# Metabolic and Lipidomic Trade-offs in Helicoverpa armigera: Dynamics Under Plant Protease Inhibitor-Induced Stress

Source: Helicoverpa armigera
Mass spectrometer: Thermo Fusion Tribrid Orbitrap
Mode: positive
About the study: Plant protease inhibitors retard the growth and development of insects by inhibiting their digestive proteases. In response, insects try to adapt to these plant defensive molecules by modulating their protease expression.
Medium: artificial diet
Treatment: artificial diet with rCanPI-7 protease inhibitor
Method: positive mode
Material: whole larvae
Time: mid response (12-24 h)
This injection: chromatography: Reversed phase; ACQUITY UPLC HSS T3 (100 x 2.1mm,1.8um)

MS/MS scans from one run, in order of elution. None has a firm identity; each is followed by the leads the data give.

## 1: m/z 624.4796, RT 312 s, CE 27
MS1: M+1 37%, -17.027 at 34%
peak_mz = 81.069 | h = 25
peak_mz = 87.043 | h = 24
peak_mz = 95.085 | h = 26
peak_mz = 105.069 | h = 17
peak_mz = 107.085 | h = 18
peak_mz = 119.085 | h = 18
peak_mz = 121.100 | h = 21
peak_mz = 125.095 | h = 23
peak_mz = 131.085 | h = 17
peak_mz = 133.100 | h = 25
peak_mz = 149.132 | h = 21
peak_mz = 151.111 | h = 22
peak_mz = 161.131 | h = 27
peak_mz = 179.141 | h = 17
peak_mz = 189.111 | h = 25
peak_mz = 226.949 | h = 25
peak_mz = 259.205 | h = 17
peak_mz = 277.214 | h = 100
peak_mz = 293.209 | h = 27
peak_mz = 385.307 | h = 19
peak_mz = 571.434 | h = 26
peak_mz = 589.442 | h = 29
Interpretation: C36H66NO7+; most likely C36H62O7 as [M+NH4]+. No structure assigned. This scan alone may not settle the call.
Annotated peaks: 81.069 C6H9+; 87.043 C4H7O2+; 95.085 C7H11+; 105.069 C8H9+; 107.085 C8H11+; 119.085 C9H11+; 121.100 C9H13+; 125.095 C8H13O+; 131.085 C10H11+; 133.100 C10H13+; 149.132 C11H17+; 151.111 C10H15O+; 161.131 C12H17+; 179.141 C12H19O+; 189.111 C9H17O4+; 259.205 C18H27O+; 277.214 C18H29O2+; 293.209 C18H29O3+; 571.434 C36H59O5+ loss of 2 H2O + NH3; 589.442 C36H61O6+ loss of H2O + NH3

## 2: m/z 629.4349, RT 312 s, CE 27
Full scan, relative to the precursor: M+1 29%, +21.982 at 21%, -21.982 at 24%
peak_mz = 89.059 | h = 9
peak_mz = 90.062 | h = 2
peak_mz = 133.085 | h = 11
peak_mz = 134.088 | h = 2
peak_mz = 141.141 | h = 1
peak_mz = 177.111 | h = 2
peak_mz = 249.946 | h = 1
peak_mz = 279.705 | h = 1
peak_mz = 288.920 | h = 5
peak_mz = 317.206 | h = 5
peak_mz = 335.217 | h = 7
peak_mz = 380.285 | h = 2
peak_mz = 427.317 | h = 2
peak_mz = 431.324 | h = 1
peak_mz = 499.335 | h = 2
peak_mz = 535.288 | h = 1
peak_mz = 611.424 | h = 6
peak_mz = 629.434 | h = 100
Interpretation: Ion formula probably C36H62NaO7+. Another ion of the same compound would help confirm this.
Annotated peaks: 317.206 C18H30NaO3+; 499.335 C29H48NaO5+ loss of C7H14O2; 611.424 C36H60NaO6+ loss of H2O; 629.434 precursor

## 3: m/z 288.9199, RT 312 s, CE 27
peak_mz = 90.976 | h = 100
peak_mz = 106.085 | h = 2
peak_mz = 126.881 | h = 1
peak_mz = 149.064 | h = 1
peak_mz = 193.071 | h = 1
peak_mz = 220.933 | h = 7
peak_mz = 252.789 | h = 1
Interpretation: Reads as inorganic or metal-containing ion.

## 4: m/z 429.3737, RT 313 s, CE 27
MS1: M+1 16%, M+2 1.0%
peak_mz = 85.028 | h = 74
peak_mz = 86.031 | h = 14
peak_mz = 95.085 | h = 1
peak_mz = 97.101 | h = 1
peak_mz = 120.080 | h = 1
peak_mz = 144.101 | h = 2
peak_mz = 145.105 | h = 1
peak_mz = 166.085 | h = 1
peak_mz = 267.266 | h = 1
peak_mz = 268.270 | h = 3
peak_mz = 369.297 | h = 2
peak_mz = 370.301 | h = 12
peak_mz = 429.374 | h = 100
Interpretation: Ion formula probably C29H49O2+. The call may need more than this one scan.
Ranked candidates: Cc1c(C)c2c(c(C)c1O)CCC(C)(C=CCC(C)CCCC(C)CCCC(C)C)O2 as [M+H]+: 10%; Cc1c(C)c2c(c(C)c1O)CCC(C)(CCCC(C)CCCC(C)CCCC(C)(C)O)O2 as [M+H-H2O]+: 4%; something else: 86%
Annotated peaks: 85.028 C4H5O2+; 429.374 precursor

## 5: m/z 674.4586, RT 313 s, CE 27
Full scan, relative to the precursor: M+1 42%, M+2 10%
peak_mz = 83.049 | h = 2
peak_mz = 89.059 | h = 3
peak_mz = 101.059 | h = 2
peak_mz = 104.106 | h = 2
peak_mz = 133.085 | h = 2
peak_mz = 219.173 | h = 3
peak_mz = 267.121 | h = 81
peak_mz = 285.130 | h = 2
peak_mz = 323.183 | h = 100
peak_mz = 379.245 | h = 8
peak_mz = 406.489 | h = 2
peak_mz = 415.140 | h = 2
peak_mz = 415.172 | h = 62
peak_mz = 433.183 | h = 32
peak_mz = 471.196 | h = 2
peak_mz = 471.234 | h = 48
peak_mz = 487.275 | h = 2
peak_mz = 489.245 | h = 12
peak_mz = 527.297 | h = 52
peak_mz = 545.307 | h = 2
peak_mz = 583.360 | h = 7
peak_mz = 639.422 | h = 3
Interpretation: Likely CC(C)(C)c1cc(CCC(=O)OCC(CO)(CO)COC(=O)CCc2cc(C(C)(C)C)c(O)c(C(C)(C)C)c2)cc(C(C)(C)C)c1O (C39H60O8, [M+NH4]+). Likely class: Benzene and substituted derivatives.
Ranked candidates for C39H60O8 [M+NH4]+: CC(C)(C)c1cc(CCC(=O)OCC(CO)(CO)COC(=O)CCc2cc(C(C)(C)C)c(O)c(C(C)(C)C)c2)cc(C(C)(C)C)c1O: 76%; something else: 24%
Annotated peaks: 267.121 C14H19O5+; 323.183 C18H27O5+; 379.245 C22H35O5+; 433.183 C23H29O8+; 489.245 C27H37O8+ loss of C12H27N

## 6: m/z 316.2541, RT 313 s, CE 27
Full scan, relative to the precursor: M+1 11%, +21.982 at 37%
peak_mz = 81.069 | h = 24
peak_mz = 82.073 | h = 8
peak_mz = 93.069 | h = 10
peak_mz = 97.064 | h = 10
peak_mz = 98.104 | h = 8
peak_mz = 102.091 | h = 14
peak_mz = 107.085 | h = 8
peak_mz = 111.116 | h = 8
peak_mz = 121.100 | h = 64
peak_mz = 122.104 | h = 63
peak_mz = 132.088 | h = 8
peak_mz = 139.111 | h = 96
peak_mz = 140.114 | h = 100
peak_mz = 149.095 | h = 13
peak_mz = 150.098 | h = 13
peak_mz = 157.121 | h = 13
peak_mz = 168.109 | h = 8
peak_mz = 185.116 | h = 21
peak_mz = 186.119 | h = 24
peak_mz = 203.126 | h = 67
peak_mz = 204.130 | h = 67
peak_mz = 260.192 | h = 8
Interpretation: Ion formula probably C18H35O4+. The selected precursor is its M+1 isotope peak.

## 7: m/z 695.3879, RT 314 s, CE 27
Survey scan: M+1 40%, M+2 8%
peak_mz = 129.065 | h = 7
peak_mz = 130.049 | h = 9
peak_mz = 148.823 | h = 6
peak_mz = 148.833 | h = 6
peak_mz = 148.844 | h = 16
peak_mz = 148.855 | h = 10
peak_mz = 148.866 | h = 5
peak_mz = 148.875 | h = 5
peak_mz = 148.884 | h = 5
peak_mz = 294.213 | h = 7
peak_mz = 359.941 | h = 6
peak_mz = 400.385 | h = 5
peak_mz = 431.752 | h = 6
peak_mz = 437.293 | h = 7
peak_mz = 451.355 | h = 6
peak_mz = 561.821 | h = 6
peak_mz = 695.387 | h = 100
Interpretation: Ion formula probably C39H60KO8+. Another ion of the same compound would help confirm this.

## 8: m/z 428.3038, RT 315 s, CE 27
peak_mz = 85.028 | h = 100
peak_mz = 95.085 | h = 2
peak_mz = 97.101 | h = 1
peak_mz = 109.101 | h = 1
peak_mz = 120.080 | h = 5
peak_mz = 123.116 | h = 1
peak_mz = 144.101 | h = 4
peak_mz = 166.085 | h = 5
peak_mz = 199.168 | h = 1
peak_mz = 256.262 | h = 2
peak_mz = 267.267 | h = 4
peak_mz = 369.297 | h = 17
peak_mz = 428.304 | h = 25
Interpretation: By mass alone: 85.028 C4H5O2+. Ranked ion formulas (unconfirmed): C23H42NO6+ 0.18. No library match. The spectrum may be mixed.

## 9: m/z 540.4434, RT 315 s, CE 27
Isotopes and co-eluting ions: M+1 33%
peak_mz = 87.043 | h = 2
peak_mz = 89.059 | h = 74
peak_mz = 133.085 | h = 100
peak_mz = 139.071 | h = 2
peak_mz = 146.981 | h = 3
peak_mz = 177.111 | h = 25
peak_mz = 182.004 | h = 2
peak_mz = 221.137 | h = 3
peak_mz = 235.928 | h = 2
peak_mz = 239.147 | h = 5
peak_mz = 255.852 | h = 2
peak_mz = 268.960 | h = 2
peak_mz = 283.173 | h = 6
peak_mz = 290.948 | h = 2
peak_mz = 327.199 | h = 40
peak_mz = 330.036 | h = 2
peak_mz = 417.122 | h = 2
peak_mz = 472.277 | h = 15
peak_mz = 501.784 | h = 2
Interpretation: Tentatively CCCCCCCCCCCCCCOCCOCCOCCOCCOCCOCCOCCO or a related isomer (C28H58O8, [M+NH4]+). Likely class: Organooxygen compounds.
Ranked candidates for C28H58O8 [M+NH4]+: CCCCCCCCCCCCCCOCCOCCOCCOCCOCCOCCOCCO: 59%; something else: 41%
Annotated peaks: 239.147 C10H23O6+; 283.173 C12H27O7+; 327.199 C14H31O8+

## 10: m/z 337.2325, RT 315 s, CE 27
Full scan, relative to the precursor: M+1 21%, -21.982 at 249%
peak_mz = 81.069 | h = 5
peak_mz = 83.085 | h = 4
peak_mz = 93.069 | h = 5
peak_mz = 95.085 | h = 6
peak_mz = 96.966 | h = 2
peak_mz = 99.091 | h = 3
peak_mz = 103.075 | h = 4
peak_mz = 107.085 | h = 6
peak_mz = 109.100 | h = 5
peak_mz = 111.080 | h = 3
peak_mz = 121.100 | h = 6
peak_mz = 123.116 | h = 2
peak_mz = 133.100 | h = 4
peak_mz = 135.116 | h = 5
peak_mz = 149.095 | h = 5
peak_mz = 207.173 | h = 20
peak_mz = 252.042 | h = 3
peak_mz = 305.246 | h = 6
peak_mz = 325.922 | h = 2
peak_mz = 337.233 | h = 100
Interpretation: Likely Dibutyl sebacate, CCCCOC(=O)CCCCCCCCC(=O)OCCCC (C18H34O4, [M+Na]+). Likely class: Fatty Acyls. Another ion of the same compound would help confirm this.
Annotated peaks: 81.069 C6H9+; 83.085 C6H11+; 93.069 C7H9+; 95.085 C7H11+; 103.075 C5H11O2+; 107.085 C8H11+; 109.100 C8H13+; 111.080 C7H11O+; 121.100 C9H13+; 123.116 C9H15+; 133.100 C10H13+; 135.116 C10H15+; 149.095 C10H13O+ loss of C8H21NaO3; 207.173 C14H23O+ loss of C4H11NaO3; 337.233 precursor

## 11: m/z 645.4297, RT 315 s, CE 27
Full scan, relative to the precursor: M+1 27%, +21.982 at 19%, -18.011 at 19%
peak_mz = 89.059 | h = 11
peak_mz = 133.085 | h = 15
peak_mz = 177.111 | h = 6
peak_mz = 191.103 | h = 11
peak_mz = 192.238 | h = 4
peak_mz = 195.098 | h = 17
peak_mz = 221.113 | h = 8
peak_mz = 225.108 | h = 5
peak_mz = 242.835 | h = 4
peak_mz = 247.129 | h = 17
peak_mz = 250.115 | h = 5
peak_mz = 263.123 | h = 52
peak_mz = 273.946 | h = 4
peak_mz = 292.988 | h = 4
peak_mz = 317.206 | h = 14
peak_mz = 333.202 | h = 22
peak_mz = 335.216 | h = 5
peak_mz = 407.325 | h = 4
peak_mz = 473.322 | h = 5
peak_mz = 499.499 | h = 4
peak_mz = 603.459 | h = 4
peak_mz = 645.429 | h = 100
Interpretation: Ion formula probably C36H62NaO8+.
Annotated peaks: 191.103 C10H16NaO2+; 195.098 C9H16NaO3+; 221.113 C11H18NaO3+; 225.108 C10H18NaO4+; 247.129 C13H20NaO3+; 263.123 C13H20NaO4+; 317.206 C18H30NaO3+; 335.216 C18H32NaO4+; 407.325 C27H44NaO+; 645.429 precursor

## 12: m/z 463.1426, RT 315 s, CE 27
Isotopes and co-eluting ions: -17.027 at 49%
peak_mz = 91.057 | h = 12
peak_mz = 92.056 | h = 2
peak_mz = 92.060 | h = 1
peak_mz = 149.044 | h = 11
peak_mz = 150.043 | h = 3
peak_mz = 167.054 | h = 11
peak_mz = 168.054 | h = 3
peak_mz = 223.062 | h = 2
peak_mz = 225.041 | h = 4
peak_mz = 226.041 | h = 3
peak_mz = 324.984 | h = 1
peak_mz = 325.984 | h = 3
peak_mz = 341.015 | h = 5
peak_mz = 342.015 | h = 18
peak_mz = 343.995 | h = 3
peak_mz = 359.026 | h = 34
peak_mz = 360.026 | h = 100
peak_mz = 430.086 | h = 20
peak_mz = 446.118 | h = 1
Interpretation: Reads as siloxane background ion. This scan alone may not settle the call.

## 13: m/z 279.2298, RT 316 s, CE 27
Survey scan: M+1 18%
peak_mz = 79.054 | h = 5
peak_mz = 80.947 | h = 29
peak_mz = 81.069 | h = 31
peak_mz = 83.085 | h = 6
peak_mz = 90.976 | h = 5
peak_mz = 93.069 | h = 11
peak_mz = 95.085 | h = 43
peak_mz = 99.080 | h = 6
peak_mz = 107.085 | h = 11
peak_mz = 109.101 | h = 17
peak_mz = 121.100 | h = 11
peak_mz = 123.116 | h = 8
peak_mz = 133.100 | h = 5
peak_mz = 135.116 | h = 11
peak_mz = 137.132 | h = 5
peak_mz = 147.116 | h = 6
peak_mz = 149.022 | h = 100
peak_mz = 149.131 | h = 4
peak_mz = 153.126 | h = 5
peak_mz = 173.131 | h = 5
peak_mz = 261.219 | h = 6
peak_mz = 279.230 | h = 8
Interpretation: Composition C18H31O2+; not identified further. Likely class: Fatty Acyls.
Annotated peaks: 79.054 C6H7+; 81.069 C6H9+ loss of C12H22O2; 83.085 C6H11+ loss of C12H20O2; 93.069 C7H9+ loss of C11H22O2; 95.085 C7H11+ loss of C11H20O2; 99.080 C6H11O+ loss of C12H20O; 107.085 C8H11+ loss of C10H20O2; 109.101 C8H13+ loss of C10H18O2; 121.100 C9H13+ loss of C9H18O2; 123.116 C9H15+ loss of C9H16O2; 133.100 C10H13+ loss of C8H18O2; 135.116 C10H15+ loss of C8H16O2; 137.132 C10H17+ loss of C8H14O2; 147.116 C11H15+ loss of C7H16O2; 149.131 C11H17+ loss of C7H14O2; 153.126 C10H17O+ loss of C8H14O; 261.219 C18H29O+ loss of H2O; 279.230 precursor

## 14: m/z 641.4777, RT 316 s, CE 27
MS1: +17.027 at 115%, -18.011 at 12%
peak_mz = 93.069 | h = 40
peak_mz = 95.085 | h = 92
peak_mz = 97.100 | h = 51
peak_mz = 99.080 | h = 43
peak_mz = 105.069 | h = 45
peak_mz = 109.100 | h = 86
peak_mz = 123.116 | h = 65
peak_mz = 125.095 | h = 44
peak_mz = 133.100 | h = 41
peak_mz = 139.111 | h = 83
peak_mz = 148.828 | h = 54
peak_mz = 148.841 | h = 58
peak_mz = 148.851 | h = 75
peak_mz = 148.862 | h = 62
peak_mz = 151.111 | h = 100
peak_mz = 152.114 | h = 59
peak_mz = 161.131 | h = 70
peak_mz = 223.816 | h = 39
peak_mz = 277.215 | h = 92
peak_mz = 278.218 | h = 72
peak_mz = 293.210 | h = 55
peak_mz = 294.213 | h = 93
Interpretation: Ion formula probably C33H69O11+. The call may need more than this one scan.
Ranked candidates for C33H68O11 [M+H]+: C13-Alcohol-10-ethoxylate, CCCCCCCCCCCCCOCCOCCOCCOCCOCCOCCOCCOCCOCCOCCO: 22%; CC(C)CCCCCCCCCCOCCOCCOCCOCCOCCOCCOCCOCCOCCOCCO: 4%; something else: 74%
Annotated peaks: 93.069 C7H9+; 95.085 C7H11+; 97.100 C7H13+; 99.080 C6H11O+; 105.069 C8H9+; 109.100 C8H13+; 123.116 C9H15+; 125.095 C8H13O+; 133.100 C10H13+; 139.111 C9H15O+; 151.111 C10H15O+; 161.131 C12H17+; 277.215 C18H29O2+; 293.210 C18H29O3+

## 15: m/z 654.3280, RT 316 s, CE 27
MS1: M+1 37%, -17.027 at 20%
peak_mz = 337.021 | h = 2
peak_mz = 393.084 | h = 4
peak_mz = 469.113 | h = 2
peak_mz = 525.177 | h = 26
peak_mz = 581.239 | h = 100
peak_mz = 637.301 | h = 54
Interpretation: Ion formula probably C33H54NO8P2+.
Ranked candidates for C33H50O8P2 [M+NH4]+: CC(C)(C)c1ccc(OP2(=O)OCC3(CO2)COP(=O)(Oc2ccc(C(C)(C)C)cc2C(C)(C)C)OC3)c(C(C)(C)C)c1: 33%; something else: 67%
Annotated peaks: 393.084 C15H23O8P2+; 525.177 C25H35O8P2+ loss of C8H19N; 581.239 C29H43O8P2+ loss of C4H11N; 637.301 C33H51O8P2+ loss of NH3

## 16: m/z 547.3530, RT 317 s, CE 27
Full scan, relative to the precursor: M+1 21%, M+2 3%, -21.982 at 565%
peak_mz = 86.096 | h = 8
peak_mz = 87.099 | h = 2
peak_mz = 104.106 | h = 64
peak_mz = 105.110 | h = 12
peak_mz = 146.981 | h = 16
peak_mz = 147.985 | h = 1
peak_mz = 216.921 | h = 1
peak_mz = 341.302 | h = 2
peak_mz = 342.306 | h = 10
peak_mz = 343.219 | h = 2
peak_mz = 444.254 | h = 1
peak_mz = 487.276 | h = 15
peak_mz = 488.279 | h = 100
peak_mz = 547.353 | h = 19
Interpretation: Ion formula probably C26H54NNaO7P+. The selected precursor is its M+1 isotope peak.

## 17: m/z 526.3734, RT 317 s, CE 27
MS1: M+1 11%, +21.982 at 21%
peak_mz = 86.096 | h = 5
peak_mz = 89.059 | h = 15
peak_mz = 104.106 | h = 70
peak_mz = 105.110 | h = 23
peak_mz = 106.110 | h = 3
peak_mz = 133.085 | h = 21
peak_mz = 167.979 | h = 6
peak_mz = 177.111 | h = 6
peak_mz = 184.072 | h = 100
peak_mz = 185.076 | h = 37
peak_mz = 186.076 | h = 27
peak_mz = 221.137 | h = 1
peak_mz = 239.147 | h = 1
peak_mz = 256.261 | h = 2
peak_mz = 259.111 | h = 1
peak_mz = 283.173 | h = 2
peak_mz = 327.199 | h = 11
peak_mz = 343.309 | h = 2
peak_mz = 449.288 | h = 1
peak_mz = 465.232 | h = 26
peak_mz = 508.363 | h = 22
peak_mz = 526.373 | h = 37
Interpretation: Neutral losses: H2O to 508.363. By mass alone: 104.106 C5H14NO+, 89.059 C4H9O2+. Possible markers: 104.106 (choline). No formula scored well. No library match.

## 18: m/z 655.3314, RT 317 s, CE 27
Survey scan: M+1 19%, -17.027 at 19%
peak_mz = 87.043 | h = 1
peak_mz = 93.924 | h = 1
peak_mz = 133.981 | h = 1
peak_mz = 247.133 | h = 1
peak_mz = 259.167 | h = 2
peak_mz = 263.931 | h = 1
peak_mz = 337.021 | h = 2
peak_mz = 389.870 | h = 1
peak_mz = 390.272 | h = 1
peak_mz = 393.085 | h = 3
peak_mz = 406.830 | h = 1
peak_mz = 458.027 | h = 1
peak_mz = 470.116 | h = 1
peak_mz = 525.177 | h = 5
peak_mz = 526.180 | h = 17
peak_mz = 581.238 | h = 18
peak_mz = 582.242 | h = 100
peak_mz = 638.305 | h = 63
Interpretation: Neutral losses: NH3 to 638.305. Ranked ion formulas (unconfirmed): C37H46F3N2O5+ 0.13; C37H48N2NaO7+ 0.12; C35H45F2N4O6+ 0.10. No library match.

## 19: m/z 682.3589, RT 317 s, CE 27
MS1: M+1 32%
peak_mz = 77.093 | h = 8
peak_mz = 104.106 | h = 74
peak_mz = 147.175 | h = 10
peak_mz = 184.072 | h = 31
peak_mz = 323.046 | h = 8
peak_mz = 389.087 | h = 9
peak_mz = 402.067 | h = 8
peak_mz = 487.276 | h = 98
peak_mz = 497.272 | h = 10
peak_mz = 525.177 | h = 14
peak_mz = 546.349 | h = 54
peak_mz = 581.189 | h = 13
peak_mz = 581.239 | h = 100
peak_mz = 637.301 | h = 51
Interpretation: Neutral losses: C2H7N to 637.301. By mass alone: 104.106 C5H14NO+. Possible markers: 104.106 (choline). Ranked ion formulas (unconfirmed): C38H52NO10+ 0.16. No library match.

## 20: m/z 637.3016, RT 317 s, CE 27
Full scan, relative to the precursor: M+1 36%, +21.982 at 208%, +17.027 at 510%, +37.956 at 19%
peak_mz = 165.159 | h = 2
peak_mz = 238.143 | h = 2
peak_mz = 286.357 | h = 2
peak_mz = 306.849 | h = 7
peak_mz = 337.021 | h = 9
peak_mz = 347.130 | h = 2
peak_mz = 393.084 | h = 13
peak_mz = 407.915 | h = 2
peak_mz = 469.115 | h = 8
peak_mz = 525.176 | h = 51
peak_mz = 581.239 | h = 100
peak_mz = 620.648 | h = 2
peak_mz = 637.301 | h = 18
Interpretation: Neutral losses: C4H8 to 581.239. Ranked ion formulas (unconfirmed): C29H49O15+ 0.14. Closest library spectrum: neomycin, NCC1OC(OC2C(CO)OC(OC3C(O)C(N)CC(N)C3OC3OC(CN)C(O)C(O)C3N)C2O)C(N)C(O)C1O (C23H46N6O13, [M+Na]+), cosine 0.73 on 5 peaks; too weak to name it.

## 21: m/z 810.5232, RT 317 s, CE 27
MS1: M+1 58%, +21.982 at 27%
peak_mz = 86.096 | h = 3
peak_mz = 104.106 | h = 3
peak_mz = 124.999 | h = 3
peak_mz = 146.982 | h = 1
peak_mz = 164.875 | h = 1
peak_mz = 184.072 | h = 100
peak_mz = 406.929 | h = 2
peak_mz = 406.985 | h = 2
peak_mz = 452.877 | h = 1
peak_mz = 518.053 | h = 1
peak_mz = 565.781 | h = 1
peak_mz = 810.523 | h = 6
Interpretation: C44H77NO10P+; most likely C44H76NO10P as [M+H]+. No structure assigned. Likely class: Glycerophospholipids.
Ranked candidates: CCCCCCCCCCCCCCCC(=O)OCC(COP(=O)([O-])OCC[N+](C)(C)C)OC(=O)CCCC=CCC1C=CC(=O)C1=CC1OC1CCCCC as [M+H]+: 4%; CCCCCC=CC=CC(=O)CCCCCCCC(=O)OC(COC(=O)CCCCCCCCc1oc(CCC)c(C)c1C)COP(=O)(O)OCC[N+](C)(C)C as [M+H]+: 3%; CCC=CCC(O)C=CC=CCCCCCCCC(=O)OC(COC(=O)CCCCCCCCc1oc(CCC)c(C)c1C)COP(=O)(O)OCC[N+](C)(C)C as [M+H]+: 3%; CCC=CCC(O)C=CC=CCCCCCCCC(=O)OCC(COP(=O)(O)OCC[N+](C)(C)C)OC(=O)CCCCCCCCc1oc(CCC)c(C)c1C as [M+H]+: 3%; something else: 87%
Annotated peaks: 184.072 C5H15NO4P+; 810.523 precursor

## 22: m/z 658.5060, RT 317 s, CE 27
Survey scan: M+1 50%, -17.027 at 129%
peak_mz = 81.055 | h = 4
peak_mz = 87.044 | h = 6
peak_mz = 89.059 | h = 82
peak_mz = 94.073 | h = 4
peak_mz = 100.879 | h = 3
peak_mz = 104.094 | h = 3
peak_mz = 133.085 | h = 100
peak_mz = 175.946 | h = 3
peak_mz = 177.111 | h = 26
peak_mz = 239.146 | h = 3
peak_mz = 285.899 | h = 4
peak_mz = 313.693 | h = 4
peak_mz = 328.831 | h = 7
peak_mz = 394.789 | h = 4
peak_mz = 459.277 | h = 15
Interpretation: C33H72NO11+; most likely C33H68O11 as [M+NH4]+. No structure assigned.
Ranked candidates for C33H68O11 [M+NH4]+: C13-Alcohol-10-ethoxylate, CCCCCCCCCCCCCOCCOCCOCCOCCOCCOCCOCCOCCOCCOCCO: 23%; CCCCCCCCCCCC(C)OCCOCCOCCOCCOCCOCCOCCOCCOCCOCCO: 20%; CC(C)CCCCCCCCCCOCCOCCOCCOCCOCCOCCOCCOCCOCCOCCO: 5%; something else: 52%
Annotated peaks: 87.044 C4H7O2+; 89.059 C4H9O2+; 133.085 C6H13O3+; 177.111 C8H17O4+; 459.277 C20H43O11+ loss of C13H29N
